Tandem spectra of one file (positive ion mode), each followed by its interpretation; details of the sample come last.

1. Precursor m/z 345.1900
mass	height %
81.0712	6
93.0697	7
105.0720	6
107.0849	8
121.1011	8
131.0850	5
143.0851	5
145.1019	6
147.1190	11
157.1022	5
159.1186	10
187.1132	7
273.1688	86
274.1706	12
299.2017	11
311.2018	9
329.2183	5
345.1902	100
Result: Mass differences fit H2S to 311.2018. Fragments with one fitting formula: 157.1022 C12H13+, 145.1019 C11H13+, 143.0851 C11H11+, 131.0850 C10H11+, 121.1011 C9H13+, 107.0849 C8H11+, 93.0697 C7H9+. Formula: undetermined. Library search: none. Retention 4.6 min.

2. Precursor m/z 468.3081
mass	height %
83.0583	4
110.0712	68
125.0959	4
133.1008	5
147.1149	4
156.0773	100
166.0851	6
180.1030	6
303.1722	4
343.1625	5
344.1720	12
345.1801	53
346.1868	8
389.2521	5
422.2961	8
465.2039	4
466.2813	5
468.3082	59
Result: Ion formula probably C24H42N3O6+. This scan alone may not settle the call. Confidence 0.75. Retention 4.7 min.
Fragment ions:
468.3082 C24H42N3O6+ (precursor)
180.1030 C10H14NO2+
156.0773 C6H10N3O2+
133.1008 C10H13+
125.0959 C8H13O+
110.0712 C5H8N3+

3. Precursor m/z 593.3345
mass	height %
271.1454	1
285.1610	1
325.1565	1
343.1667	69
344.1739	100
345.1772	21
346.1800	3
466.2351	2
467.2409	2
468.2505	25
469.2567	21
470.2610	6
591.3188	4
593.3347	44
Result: C33H45N4O6+; most likely C33H44N4O6 as [M+H]+. No structure assigned. Class: Tetrapyrroles and derivatives. Confidence 0.88. Retention 4.8 min.
Structure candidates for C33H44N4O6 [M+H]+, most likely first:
CCC1=C(C)C(=O)NC1CC1=NC(=Cc2[nH]c(CC3NC(=O)C(CC)C3C)c(C)c2CCC(=O)O)C(CCC(=O)O)=C1C (in silico): 0.12
CCC=C(C)C(Cc1[nH]c(C=C2N=C(CC3NC(=O)C(C)=C3CC)C(C)=C2CCC(=O)O)c(CCC(=O)O)c1C)NC=O: 0.04
something else: 0.84
Fragment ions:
593.3347 C33H45N4O6+ (precursor)
469.2567 C26H35N3O5+•
468.2505 C26H34N3O5+
344.1739 C19H24N2O4+•
343.1667 C19H23N2O4+

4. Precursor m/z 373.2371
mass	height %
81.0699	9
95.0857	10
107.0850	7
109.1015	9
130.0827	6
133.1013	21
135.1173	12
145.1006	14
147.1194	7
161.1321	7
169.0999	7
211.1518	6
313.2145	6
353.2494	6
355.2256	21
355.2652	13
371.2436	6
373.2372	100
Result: Ion formula probably C21H34NaO4+. Confidence 0.84. Retention 4.9 min.
Structure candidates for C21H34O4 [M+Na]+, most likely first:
Tetrahydrocorticosterone, CC12CC(O)C3C(CCC4CC(O)CCC43C)C1CCC2C(=O)CO: 0.27
something else: 0.73
Fragment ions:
373.2372 C21H34NaO4+ (precursor)
355.2256 C21H32NaO3+
313.2145 C19H30NaO2+
161.1321 C12H17+
145.1006 C11H13+
135.1173 C10H15+
133.1013 C10H13+
109.1015 C8H13+
107.0850 C8H11+
95.0857 C7H11+
81.0699 C6H9+

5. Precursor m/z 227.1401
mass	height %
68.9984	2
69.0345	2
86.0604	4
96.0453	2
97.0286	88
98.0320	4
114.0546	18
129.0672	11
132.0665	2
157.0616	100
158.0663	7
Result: [M+H]+ of C11H18N2O3; best candidate, uncertain: pentobarbital, CCCC(C)C1(CC)C(=O)NC(=O)NC1=O. Confidence 0.58. Retention 5.0 min.
Structure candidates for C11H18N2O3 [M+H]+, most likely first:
pentobarbital, CCCC(C)C1(CC)C(=O)NC(=O)NC1=O: 0.58
5-ethyl-5-pentan-3-yl-1,3-diazinane-2,4,6-trione, CCC(CC)C1(CC)C(=O)NC(=O)NC1=O: 0.06
Amobarbital, CCC1(CCC(C)C)C(=O)N=C(O)NC1=O: 0.06
5-ethyl-1-pentan-2-yl-1,3-diazinane-2,4,6-trione, CCCC(C)N1C(=O)NC(=O)C(CC)C1=O: 0.05
something else: 0.25
Fragment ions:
157.0616 C6H9N2O3+
114.0546 C5H8NO2+
97.0286 C5H5O2+
86.0604 C4H8NO+

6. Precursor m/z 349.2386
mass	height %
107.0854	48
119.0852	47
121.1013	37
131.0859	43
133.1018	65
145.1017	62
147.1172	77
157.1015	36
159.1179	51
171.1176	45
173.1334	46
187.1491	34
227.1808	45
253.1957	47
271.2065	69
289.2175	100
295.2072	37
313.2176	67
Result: [M+H]+ of C21H32O4; best candidate, uncertain: CC(=O)C1(O)CCC2C3CCC4CC(O)CCC4(C)C3C(=O)CC21C. Class: Steroids and steroid derivatives. Confidence 0.69. Retention 5.1 min.
Structure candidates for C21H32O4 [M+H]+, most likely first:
CC(=O)C1(O)CCC2C3CCC4CC(O)CCC4(C)C3C(=O)CC21C: 0.69
CC(=O)C1(O)CCC2C3CC(=O)C4CC(O)CCC4(C)C3CCC21C: 0.06
CC12CCC(=O)CC1CCC1C2CCC2(C)C1CCC2(O)CC(=O)O: 0.03
something else: 0.22
Fragment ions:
313.2176 C21H29O2+
295.2072 C21H27O+
289.2175 C19H29O2+
271.2065 C19H27O+
253.1957 C19H25+
227.1808 C17H23+
187.1491 C14H19+
173.1334 C13H17+
171.1176 C13H15+
159.1179 C12H15+
157.1015 C12H13+
147.1172 C11H15+
145.1017 C11H13+
133.1018 C10H13+
131.0859 C10H11+
121.1013 C9H13+
119.0852 C9H11+
107.0854 C8H11+

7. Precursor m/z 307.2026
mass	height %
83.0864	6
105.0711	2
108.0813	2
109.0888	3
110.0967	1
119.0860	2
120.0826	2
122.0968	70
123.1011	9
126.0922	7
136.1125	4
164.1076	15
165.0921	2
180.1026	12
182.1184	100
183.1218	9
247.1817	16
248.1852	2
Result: Ion formula probably C17H27N2O3+. Confidence 0.51. Retention 5.1 min.
Fragment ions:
247.1817 C15H23N2O+
182.1184 C10H16NO2+
180.1026 C10H14NO2+
164.1076 C10H14NO+
136.1125 C9H14N+
126.0922 C7H12NO+
122.0968 C8H12N+
83.0864 C6H11+

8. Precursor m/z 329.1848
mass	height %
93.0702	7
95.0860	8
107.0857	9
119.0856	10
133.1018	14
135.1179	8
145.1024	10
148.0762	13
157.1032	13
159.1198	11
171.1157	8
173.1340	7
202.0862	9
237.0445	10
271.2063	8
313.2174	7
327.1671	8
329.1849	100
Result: Fragments with one fitting formula: 135.1179 C10H15+, 133.1018 C10H13+, 119.0856 C9H11+, 107.0857 C8H11+, 95.0860 C7H11+, 93.0702 C7H9+. Formula: undetermined. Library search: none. Retention 5.1 min.

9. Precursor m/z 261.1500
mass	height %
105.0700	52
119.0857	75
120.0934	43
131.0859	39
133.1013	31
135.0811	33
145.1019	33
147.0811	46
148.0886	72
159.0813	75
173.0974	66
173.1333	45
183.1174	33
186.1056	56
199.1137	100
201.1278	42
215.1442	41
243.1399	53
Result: The ion is C16H21O3+. Confidence 1.00. Retention 5.3 min.
Fragment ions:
215.1442 C15H19O+
201.1278 C14H17O+
183.1174 C14H15+
173.1333 C13H17+
159.0813 C11H11O+
148.0886 C10H12O+•
147.0811 C10H11O+
145.1019 C11H13+
135.0811 C9H11O+
133.1013 C10H13+
131.0859 C10H11+
120.0934 C9H12+•
119.0857 C9H11+
105.0700 C8H9+

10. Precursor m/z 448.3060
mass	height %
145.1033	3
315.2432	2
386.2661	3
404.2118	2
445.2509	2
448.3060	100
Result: Ion formula probably C26H42NO5+. This scan alone may not settle the call. Retention 5.3 min.

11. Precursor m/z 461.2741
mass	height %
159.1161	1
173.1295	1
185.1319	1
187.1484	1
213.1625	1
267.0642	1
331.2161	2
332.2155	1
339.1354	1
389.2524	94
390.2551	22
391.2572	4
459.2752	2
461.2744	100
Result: C21H42NaO9+; most likely C21H42O9 as [M+Na]+. No structure assigned. Confidence 0.78. Retention 5.4 min.
Structure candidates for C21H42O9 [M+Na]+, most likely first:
CC(O)COC(C)COC(C)COC(C)COC(C)COC(C)COCCC(=O)O: 0.24
CC(O)COC(C)COC(C)COC(C)COC(C)COC(C)COC(C)C(=O)O (in silico): 0.11
something else: 0.65

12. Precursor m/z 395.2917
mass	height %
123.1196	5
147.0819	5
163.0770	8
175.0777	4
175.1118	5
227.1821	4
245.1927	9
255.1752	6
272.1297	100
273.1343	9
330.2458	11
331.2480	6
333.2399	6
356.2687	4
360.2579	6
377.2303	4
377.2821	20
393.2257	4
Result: Ion formula probably C22H39N2O4+. The call may need more than this one scan. Some main peaks are unassigned, so the spectrum may be mixed. Retention 5.4 min.

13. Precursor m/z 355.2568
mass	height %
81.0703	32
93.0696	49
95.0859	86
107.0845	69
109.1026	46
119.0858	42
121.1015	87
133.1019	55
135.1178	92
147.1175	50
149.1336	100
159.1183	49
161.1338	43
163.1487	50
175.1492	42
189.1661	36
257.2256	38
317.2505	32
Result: Fragments with one fitting formula: 149.1336 C11H17+, 147.1175 C11H15+, 135.1178 C10H15+, 133.1019 C10H13+, 121.1015 C9H13+, 119.0858 C9H11+, 95.0859 C7H11+, 93.0696 C7H9+, 81.0703 C6H9+. Formula: undetermined. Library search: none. Retention 5.6 min.

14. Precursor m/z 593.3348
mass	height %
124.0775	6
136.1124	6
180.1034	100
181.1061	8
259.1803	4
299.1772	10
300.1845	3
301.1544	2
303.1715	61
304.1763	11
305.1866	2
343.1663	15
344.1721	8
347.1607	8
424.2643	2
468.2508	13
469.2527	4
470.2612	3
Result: C33H45N4O6+; most likely C33H44N4O6 as [M+H]+. No structure assigned. Retention 5.9 min.

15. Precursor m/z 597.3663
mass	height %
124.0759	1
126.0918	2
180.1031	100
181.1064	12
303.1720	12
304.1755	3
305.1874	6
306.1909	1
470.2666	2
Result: [M+H]+ of C33H48N4O6, probably Stercobilinogen, CCC1C(=O)NC(Cc2[nH]c(Cc3[nH]c(CC4NC(=O)C(C)C4CC)c(C)c3CCC(=O)O)c(CCC(=O)O)c2C)C1C. Confidence 0.71. Retention 6.0 min.
Structure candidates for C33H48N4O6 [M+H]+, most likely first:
Stercobilinogen, CCC1C(=O)NC(Cc2[nH]c(Cc3[nH]c(CC4NC(=O)C(C)C4CC)c(C)c3CCC(=O)O)c(CCC(=O)O)c2C)C1C: 0.71
something else: 0.29
Fragment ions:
305.1874 C17H25N2O3+
303.1720 C17H23N2O3+
180.1031 C10H14NO2+

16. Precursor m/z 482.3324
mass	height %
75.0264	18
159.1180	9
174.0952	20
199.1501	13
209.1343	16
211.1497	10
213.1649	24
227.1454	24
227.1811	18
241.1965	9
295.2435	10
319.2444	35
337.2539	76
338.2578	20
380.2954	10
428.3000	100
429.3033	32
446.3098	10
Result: [M+H]+ of C27H47NO4S; best candidate, uncertain: CSCCNC(=O)CCC(C)C1CCC2C3C(O)CC4CC(O)CCC4(C)C3CC(O)C12C. Confidence 0.52. Retention 6.0 min.
Structure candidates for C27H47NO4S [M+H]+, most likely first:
CSCCNC(=O)CCC(C)C1CCC2C3C(O)CC4CC(O)CCC4(C)C3CC(O)C12C: 0.52
CSCCNC(=O)CCC(C)C1CCC2C3C(O)C(O)C4CC(O)CCC4(C)C3CCC12C: 0.09
something else: 0.39
Fragment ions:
446.3098 C27H44NO2S+
428.3000 C27H42NOS+
380.2954 C26H38NO+
337.2539 C24H33O+
319.2444 C21H35S+
241.1965 C18H25+
227.1811 C17H23+
213.1649 C16H21+
174.0952 C8H16NOS+
159.1180 C12H15+
75.0264 C3H7S+

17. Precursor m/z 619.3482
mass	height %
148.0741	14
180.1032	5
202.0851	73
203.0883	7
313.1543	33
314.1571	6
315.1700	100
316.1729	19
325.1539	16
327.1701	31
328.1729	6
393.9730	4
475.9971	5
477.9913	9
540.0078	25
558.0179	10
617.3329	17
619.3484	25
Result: [M+Na]+ of C33H48N4O6; best candidate, uncertain: Stercobilinogen, CCC1C(=O)NC(Cc2[nH]c(Cc3[nH]c(CC4NC(=O)C(C)C4CC)c(C)c3CCC(=O)O)c(CCC(=O)O)c2C)C1C. Confidence 0.67. Retention 6.1 min.
Structure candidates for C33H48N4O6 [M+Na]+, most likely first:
Stercobilinogen, CCC1C(=O)NC(Cc2[nH]c(Cc3[nH]c(CC4NC(=O)C(C)C4CC)c(C)c3CCC(=O)O)c(CCC(=O)O)c2C)C1C: 0.67
something else: 0.33
Fragment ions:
619.3484 C33H48N4NaO6+ (precursor)
180.1032 C10H14NO2+
148.0741 C7H11NNaO+

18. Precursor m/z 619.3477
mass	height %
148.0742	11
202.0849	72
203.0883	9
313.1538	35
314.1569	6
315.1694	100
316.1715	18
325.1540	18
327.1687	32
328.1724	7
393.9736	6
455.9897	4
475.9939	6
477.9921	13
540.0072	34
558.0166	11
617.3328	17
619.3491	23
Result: [M+Na]+ of C33H48N4O6, probably Stercobilinogen, CCC1C(=O)NC(Cc2[nH]c(Cc3[nH]c(CC4NC(=O)C(C)C4CC)c(C)c3CCC(=O)O)c(CCC(=O)O)c2C)C1C. Confidence 0.71. Retention 6.1 min.
Structure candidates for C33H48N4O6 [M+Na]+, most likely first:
Stercobilinogen, CCC1C(=O)NC(Cc2[nH]c(Cc3[nH]c(CC4NC(=O)C(C)C4CC)c(C)c3CCC(=O)O)c(CCC(=O)O)c2C)C1C: 0.71
something else: 0.29
Fragment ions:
619.3491 C33H48N4NaO6+ (precursor)
327.1687 C17H24N2NaO3+
202.0849 C10H13NNaO2+
148.0742 C7H11NNaO+

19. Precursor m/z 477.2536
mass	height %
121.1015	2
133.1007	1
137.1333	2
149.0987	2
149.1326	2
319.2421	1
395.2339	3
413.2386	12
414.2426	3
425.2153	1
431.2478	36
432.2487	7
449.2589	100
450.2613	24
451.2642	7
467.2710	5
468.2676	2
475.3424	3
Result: Mass differences fit CO to 449.2589, CH2O2 to 431.2478. Formula: undetermined. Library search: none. Retention 6.1 min.

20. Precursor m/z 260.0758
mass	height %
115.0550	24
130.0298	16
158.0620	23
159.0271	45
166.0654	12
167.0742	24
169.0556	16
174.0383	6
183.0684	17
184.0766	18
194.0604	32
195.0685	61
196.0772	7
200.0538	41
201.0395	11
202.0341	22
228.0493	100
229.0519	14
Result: C14H14NO2S+; most likely C14H13NO2S as [M+H]+. No structure assigned. Confidence 0.81. Retention 6.5 min.
Structure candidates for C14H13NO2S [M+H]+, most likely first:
COC(=O)C1=CSC(C)c2c1[nH]c1ccccc21: 0.11
something else: 0.89
Fragment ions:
228.0493 C13H10NOS+
200.0538 C12H10NS+
195.0685 C13H9NO+•
194.0604 C13H8NO+
184.0766 C12H10NO+
183.0684 C12H9NO+•
174.0383 C10H8NS+
169.0556 C8H11NOS+•
167.0742 C12H9N+•
166.0654 C12H8N+
159.0271 C10H7S+
115.0550 C9H7+

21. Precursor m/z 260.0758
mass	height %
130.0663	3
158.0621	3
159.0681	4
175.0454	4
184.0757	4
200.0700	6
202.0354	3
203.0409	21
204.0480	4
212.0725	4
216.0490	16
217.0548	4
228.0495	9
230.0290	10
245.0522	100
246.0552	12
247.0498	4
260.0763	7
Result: C14H14NO2S+; most likely C14H13NO2S as [M+H]+. No structure assigned. Confidence 0.88. Retention 6.5 min.
Fragment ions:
260.0763 C14H14NO2S+ (precursor)
245.0522 C13H11NO2S+•
216.0490 C12H10NOS+
203.0409 C11H9NOS+•
200.0700 C12H10NO2+
184.0757 C12H10NO+

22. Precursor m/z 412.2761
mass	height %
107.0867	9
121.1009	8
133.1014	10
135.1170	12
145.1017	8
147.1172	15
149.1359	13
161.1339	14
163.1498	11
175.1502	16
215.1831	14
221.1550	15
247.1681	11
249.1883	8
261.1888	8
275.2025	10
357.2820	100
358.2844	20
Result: Fragments with one fitting formula: 147.1172 C11H15+, 145.1017 C11H13+, 135.1170 C10H15+, 133.1014 C10H13+, 121.1009 C9H13+. Formula: undetermined. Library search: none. Retention 6.7 min.

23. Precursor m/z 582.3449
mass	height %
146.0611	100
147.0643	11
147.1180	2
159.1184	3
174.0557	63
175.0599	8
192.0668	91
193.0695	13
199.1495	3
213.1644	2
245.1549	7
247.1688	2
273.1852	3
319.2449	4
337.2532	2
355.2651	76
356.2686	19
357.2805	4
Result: Formula: undetermined. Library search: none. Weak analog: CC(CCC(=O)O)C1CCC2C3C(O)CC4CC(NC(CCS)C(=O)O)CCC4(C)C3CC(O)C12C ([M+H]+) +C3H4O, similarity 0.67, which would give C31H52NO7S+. Retention 6.7 min.

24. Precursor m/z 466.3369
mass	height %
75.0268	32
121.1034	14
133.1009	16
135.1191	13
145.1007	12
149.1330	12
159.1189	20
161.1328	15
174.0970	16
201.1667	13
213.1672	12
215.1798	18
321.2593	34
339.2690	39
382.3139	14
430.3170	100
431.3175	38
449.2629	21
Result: C27H48NO3S+; most likely C27H47NO3S as [M+H]+. No structure assigned. Retention 6.8 min.

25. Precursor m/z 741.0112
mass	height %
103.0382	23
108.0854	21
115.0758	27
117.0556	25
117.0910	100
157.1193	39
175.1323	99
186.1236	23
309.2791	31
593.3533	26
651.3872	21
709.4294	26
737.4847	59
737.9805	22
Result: Fragments with one fitting formula: 117.0556 C5H9O3+, 115.0758 C6H11O2+. Formula: undetermined. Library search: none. Retention 8.9 min.

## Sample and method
Organism or sample type: Rattus norvegicus
Acquired on: impact
Preparation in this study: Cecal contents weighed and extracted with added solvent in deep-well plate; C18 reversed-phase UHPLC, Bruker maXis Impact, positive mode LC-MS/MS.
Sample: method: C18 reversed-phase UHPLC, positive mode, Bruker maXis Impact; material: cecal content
